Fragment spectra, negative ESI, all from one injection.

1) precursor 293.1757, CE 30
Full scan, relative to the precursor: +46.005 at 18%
293.176:576 "precursor"|249.185:559 "C16H25O2- (CO2 lost)"|193.160:999 "C13H21O-"|
134.899:232
Which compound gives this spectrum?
C17H25O4-; most likely C17H26O4 as [M-H]-. No structure assigned. (p = 0.84). RT = 16.8 min

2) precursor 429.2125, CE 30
389.340:264|369.284:364|59.081:254|
59.014:999 "C2H3O2-"
Best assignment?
Ion formula probably C21H33O9-. (p = 0.71) The spectrum may be mixed. RT = 16.8 min

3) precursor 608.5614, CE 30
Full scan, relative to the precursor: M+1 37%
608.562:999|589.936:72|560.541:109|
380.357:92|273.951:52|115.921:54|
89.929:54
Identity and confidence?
Tentatively the lipid Cer 38:1;O3 (C38H75NO4, [M-H]-). RT = 16.8 min

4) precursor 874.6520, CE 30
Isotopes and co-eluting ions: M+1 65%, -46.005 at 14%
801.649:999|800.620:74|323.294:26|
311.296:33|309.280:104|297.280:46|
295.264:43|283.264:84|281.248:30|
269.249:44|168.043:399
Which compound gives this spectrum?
Composition C48H93NO10P-; not identified further. RT = 16.8 min

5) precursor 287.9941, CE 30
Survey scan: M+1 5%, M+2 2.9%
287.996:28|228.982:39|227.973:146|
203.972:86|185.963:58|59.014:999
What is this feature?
Mass differences fit C2H4O2 to 227.973. RT = 16.8 min

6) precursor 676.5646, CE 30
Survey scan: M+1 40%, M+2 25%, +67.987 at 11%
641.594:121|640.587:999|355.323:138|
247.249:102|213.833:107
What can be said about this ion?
Likely inorganic or metal-containing ion. (p = 0.65). RT = 16.8 min

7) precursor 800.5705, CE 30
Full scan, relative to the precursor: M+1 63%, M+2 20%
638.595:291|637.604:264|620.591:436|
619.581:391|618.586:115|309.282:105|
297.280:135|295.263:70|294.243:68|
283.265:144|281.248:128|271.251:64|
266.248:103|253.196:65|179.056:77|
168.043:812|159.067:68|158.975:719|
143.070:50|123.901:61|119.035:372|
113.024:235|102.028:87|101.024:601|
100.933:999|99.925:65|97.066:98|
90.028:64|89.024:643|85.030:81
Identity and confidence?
Unknown. RT = 16.8 min

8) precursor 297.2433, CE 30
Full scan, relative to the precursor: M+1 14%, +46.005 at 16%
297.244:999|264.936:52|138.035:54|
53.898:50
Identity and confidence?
Ion formula probably C18H33O3-. RT = 16.8 min

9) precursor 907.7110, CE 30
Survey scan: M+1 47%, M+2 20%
907.703:28 "precursor"|834.686:94|833.675:999 "C46H94N2O8P- (C3H6O2 lost)"|
833.471:37|787.496:62|762.598:27|
730.578:31|583.269:32|544.525:23|
328.906:23|281.249:68 "C18H33O2-"|168.043:489 "C4H11NO4P-"
What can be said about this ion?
C49H100N2O10P-; most likely C47H97N2O8P as [M+CH3COO]-. No structure assigned. Class: Sphingolipids. (p = 0.74). RT = 16.8 min

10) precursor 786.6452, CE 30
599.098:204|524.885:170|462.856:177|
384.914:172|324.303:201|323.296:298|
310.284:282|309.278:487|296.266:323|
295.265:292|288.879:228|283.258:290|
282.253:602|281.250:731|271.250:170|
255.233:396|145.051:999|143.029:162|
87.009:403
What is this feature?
No annotation. The spectrum may be mixed. RT = 16.8 min

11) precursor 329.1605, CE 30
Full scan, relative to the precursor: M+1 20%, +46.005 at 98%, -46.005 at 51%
329.162:877 "precursor"|295.228:372|143.072:322 "C7H11O3-"|
87.009:466 "C3H3O3-"|59.014:999 "C2H3O2-"
Identity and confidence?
Composition C16H25O7-; not identified further. This scan alone may not settle the call. (p = 0.93). RT = 16.8 min

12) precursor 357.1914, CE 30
235.015:596|168.926:653|143.071:676 "C7H11O3-"|
142.994:622|87.009:921 "C3H3O3-"|59.014:999 "C2H3O2-"
What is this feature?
Ion formula probably C18H29O7-. (p = 0.77) The spectrum may be mixed. RT = 16.8 min

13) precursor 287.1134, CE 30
287.114:76 "precursor"|227.974:164|111.059:51|
59.014:999 "C2H3O2-"
Identity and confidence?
Ion formula probably C13H19O7-. (p = 0.56) The spectrum may be mixed. RT = 16.8 min

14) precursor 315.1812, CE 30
315.183:411 "precursor"|294.063:166|59.014:999 "C2H3O2-"|
58.951:195|55.033:169
What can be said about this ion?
Ion formula probably C16H27O6-. (p = 0.70) The spectrum may be mixed. RT = 16.8 min

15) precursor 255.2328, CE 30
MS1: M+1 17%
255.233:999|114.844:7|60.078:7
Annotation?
Ion formula probably C16H31O2-. This scan alone may not settle the call. RT = 16.8 min

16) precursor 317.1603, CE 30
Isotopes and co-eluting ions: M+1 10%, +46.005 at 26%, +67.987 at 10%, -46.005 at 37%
264.159:245|99.045:648 "C5H7O2-"|87.009:459 "C3H3O3-"|
70.001:225|69.052:225|59.014:999 "C2H3O2-"
Identity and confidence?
Ion formula probably C15H25O7-. (p = 0.50). RT = 16.8 min

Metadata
Organism: Caenorhabditis elegans
MS platform: Thermo Orbitrap ID-X Tribrid
Genotype: wild type
Medium: NGM plates with OP50, 51 mM NaCl
Method: negative mode lipidomics, C18
Time: day 1 adult
Material: whole worms (day 1 adults)
Sample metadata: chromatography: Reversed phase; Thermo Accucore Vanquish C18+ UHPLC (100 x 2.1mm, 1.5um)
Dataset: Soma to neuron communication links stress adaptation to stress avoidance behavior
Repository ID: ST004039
